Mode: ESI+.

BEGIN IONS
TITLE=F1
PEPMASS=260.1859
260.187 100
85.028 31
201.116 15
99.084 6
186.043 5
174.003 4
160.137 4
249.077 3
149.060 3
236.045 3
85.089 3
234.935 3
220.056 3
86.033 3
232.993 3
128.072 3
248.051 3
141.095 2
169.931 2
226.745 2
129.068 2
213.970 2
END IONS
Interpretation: The ion is C13H26NO4+. Retention time: 156 s.

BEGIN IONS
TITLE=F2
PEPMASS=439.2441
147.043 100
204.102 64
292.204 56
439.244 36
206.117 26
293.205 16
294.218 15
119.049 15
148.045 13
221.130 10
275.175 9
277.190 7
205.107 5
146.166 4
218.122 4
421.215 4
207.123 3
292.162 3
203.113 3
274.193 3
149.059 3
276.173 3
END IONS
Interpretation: Tentatively Dicoumaroyl Spermidine, O=C(C=Cc1ccc(O)cc1)NCCCCNCCCNC(=O)C=Cc1ccc(O)cc1 or a related isomer (C25H31N3O4, [M+H]+). What was isolated is the M+1 isotope of that ion. Retention time: 161 s.

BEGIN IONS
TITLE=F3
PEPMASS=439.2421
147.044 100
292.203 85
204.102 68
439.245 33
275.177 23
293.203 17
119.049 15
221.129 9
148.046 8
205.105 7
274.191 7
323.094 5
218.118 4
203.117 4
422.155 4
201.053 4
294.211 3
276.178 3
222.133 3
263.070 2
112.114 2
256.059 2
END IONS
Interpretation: Likely Dicoumaroyl Spermidine, O=C(C=Cc1ccc(O)cc1)NCCCCNCCCNC(=O)C=Cc1ccc(O)cc1 or a close isomer (C25H31N3O4, [M+H]+). What was isolated is the M+1 isotope of that ion. Retention time: 163 s.

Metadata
Source: Homo sapiens
Mass spectrometer: impact
Run details: extract: ethanol-water (9:1); clinical group: healthy; material: feces; time: day 12; method: C18 reverse phase, ESI positive, Maxis Impact HD
Dataset: Malawi Legume Study
Accession: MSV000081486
